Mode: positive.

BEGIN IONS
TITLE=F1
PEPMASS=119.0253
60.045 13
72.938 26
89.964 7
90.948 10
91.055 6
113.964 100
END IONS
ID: Reads as inorganic or metal-containing ion. Confidence 0.80. It comes off at 384 s.

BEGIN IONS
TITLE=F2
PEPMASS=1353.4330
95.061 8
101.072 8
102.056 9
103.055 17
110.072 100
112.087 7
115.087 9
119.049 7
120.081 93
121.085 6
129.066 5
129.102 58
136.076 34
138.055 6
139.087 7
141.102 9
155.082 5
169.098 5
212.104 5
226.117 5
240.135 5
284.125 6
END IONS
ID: By mass alone: 139.087 C7H11N2O+, 129.066 C5H9N2O2+, 120.081 C8H10N+, 115.087 C5H11N2O+, 112.087 C5H10N3+, 110.072 C5H8N3+, 103.055 C8H7+, 102.056 C4H8NO2+, 101.072 C4H9N2O+, 95.061 C5H7N2+. It comes off at 360 s.

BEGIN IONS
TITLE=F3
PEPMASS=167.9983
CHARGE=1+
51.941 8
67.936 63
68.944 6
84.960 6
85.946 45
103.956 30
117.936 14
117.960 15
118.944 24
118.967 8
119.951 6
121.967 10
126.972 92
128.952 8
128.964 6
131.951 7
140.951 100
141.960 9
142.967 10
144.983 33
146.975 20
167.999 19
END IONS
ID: Reads as inorganic or metal-containing ion. Confidence 0.80. It comes off at 343 s.

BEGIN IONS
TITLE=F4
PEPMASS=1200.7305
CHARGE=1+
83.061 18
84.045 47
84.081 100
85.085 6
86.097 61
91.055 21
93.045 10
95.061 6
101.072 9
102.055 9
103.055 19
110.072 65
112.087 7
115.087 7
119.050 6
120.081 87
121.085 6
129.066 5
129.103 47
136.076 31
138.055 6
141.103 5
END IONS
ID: By mass alone: 120.081 C8H10N+, 115.087 C5H11N2O+, 112.087 C5H10N3+, 110.072 C5H8N3+, 103.055 C8H7+, 102.055 C4H8NO2+, 101.072 C4H9N2O+, 95.061 C5H7N2+, 93.045 C5H5N2+, 91.055 C7H7+, 86.097 C5H12N+, 84.081 C5H10N+, 84.045 C4H6NO+, 83.061 C4H7N2+. It comes off at 353 s.

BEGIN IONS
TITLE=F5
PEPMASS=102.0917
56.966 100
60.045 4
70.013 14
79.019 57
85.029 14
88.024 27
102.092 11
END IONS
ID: Ion formula probably C5H12NO+. The call may need more than this one scan. Much of the strong signal is not assigned to this ion. It comes off at 445 s.

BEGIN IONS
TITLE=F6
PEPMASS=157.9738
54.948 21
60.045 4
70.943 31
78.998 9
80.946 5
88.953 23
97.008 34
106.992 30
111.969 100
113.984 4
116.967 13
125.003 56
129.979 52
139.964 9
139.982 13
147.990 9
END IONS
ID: Neutral losses: CO to 129.979, CH2O2 to 111.969. It comes off at 419 s.

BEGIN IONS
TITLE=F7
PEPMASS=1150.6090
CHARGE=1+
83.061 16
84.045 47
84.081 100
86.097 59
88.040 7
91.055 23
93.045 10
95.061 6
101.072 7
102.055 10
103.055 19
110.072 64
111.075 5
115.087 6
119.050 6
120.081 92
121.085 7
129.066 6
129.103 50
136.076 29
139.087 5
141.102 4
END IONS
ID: By mass alone: 136.076 C8H10NO+, 129.066 C5H9N2O2+, 120.081 C8H10N+, 115.087 C5H11N2O+, 110.072 C5H8N3+, 103.055 C8H7+, 102.055 C4H8NO2+, 101.072 C4H9N2O+, 95.061 C5H7N2+, 93.045 C5H5N2+, 91.055 C7H7+, 88.040 C3H6NO2+, 86.097 C5H12N+, 84.081 C5H10N+, 84.045 C4H6NO+, 83.061 C4H7N2+. It comes off at 361 s.

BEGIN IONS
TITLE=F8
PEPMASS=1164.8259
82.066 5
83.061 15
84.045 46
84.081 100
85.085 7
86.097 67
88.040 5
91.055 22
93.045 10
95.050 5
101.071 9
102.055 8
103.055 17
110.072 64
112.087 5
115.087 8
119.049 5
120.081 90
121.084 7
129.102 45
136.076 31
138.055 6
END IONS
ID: By mass alone: 120.081 C8H10N+, 115.087 C5H11N2O+, 110.072 C5H8N3+, 103.055 C8H7+, 102.055 C4H8NO2+, 101.071 C4H9N2O+, 93.045 C5H5N2+, 91.055 C7H7+, 88.040 C3H6NO2+, 86.097 C5H12N+, 84.081 C5H10N+, 84.045 C4H6NO+, 83.061 C4H7N2+, 82.066 C5H8N+. It comes off at 357 s.

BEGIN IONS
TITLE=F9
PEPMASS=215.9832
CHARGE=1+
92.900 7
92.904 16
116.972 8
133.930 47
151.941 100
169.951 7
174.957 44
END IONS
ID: Reads as inorganic or metal-containing ion. Confidence 0.80. It comes off at 356 s.

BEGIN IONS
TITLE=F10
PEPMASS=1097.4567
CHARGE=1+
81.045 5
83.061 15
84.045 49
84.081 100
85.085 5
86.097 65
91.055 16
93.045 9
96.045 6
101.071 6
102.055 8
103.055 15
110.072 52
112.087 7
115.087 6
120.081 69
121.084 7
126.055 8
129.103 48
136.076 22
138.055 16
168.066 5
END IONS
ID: By mass alone: 138.055 C7H8NO2+, 120.081 C8H10N+, 115.087 C5H11N2O+, 112.087 C5H10N3+, 110.072 C5H8N3+, 103.055 C8H7+, 102.055 C4H8NO2+, 101.071 C4H9N2O+, 96.045 C5H6NO+, 93.045 C5H5N2+, 91.055 C7H7+, 86.097 C5H12N+, 84.081 C5H10N+, 84.045 C4H6NO+, 83.061 C4H7N2+, 81.045 C4H5N2+. It comes off at 357 s.

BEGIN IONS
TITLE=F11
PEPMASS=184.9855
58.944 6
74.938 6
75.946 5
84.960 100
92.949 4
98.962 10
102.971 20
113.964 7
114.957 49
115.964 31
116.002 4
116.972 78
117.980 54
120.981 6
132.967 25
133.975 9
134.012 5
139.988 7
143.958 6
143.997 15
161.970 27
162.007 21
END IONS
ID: Reads as inorganic or metal-containing ion. Confidence 0.80. It comes off at 446 s.

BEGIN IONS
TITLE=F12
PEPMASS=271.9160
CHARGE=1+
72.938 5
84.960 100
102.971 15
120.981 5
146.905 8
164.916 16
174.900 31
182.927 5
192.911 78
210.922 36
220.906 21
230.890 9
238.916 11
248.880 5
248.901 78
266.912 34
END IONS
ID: Reads as inorganic or metal-containing ion. Confidence 0.80. It comes off at 407 s.

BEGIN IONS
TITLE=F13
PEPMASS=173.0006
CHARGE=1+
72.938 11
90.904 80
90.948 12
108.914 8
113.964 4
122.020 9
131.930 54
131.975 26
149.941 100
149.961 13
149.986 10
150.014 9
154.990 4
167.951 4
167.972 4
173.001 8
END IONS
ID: Reads as inorganic or metal-containing ion. Confidence 0.80. It comes off at 410 s.

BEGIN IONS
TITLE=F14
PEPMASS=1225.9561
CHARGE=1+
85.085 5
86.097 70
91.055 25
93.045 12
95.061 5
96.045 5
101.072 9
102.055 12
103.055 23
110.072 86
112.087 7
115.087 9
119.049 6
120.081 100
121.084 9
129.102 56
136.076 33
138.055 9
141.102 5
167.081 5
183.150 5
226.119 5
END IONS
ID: By mass alone: 138.055 C7H8NO2+, 136.076 C8H10NO+, 120.081 C8H10N+, 115.087 C5H11N2O+, 112.087 C5H10N3+, 110.072 C5H8N3+, 103.055 C8H7+, 102.055 C4H8NO2+, 101.072 C4H9N2O+, 96.045 C5H6NO+, 93.045 C5H5N2+, 91.055 C7H7+, 86.097 C5H12N+. It comes off at 352 s.

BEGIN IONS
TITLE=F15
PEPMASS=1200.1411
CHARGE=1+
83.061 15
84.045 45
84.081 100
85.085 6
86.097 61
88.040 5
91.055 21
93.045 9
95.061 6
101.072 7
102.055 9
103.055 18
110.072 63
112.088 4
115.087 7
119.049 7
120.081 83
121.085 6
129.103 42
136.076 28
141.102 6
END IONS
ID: By mass alone: 136.076 C8H10NO+, 120.081 C8H10N+, 115.087 C5H11N2O+, 110.072 C5H8N3+, 103.055 C8H7+, 102.055 C4H8NO2+, 101.072 C4H9N2O+, 95.061 C5H7N2+, 93.045 C5H5N2+, 91.055 C7H7+, 86.097 C5H12N+, 84.081 C5H10N+, 84.045 C4H6NO+, 83.061 C4H7N2+. It comes off at 361 s.

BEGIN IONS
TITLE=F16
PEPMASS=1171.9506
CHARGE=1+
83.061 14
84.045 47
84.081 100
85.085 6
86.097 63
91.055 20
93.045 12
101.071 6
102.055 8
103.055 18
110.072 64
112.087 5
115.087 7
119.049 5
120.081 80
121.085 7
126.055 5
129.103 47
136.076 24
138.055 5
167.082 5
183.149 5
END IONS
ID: By mass alone: 120.081 C8H10N+, 115.087 C5H11N2O+, 112.087 C5H10N3+, 110.072 C5H8N3+, 103.055 C8H7+, 102.055 C4H8NO2+, 101.071 C4H9N2O+, 93.045 C5H5N2+, 91.055 C7H7+, 86.097 C5H12N+, 84.081 C5H10N+, 84.045 C4H6NO+, 83.061 C4H7N2+. It comes off at 363 s.

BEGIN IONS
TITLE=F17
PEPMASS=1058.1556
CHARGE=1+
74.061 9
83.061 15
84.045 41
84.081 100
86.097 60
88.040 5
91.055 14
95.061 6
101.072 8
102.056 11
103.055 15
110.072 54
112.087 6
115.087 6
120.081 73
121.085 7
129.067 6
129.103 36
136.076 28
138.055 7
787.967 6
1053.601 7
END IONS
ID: By mass alone: 138.055 C7H8NO2+, 129.067 C5H9N2O2+, 120.081 C8H10N+, 115.087 C5H11N2O+, 112.087 C5H10N3+, 110.072 C5H8N3+, 103.055 C8H7+, 102.056 C4H8NO2+, 101.072 C4H9N2O+, 95.061 C5H7N2+, 91.055 C7H7+, 88.040 C3H6NO2+, 86.097 C5H12N+, 84.081 C5H10N+, 84.045 C4H6NO+, 83.061 C4H7N2+, 74.061 C3H8NO+. It comes off at 363 s.

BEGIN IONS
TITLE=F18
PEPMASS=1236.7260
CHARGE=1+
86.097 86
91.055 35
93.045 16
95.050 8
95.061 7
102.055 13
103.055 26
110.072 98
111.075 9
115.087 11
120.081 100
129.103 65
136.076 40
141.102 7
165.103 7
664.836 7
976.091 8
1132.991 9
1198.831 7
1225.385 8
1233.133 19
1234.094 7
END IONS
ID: By mass alone: 136.076 C8H10NO+, 129.103 C6H13N2O+, 120.081 C8H10N+, 115.087 C5H11N2O+, 110.072 C5H8N3+, 103.055 C8H7+, 102.055 C4H8NO2+, 95.061 C5H7N2+, 95.050 C6H7O+, 93.045 C5H5N2+, 91.055 C7H7+, 86.097 C5H12N+. It comes off at 364 s.

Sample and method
Species: Mus musculus
Instrument: Q Exactive Plus
Method: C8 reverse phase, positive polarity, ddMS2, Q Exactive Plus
Material: lung tissue
Health: influenza
Treatment: influenza A virus infection
Extract: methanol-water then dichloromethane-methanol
Latitude and longitude as deposited: 35.19 N, 97.44 W
Data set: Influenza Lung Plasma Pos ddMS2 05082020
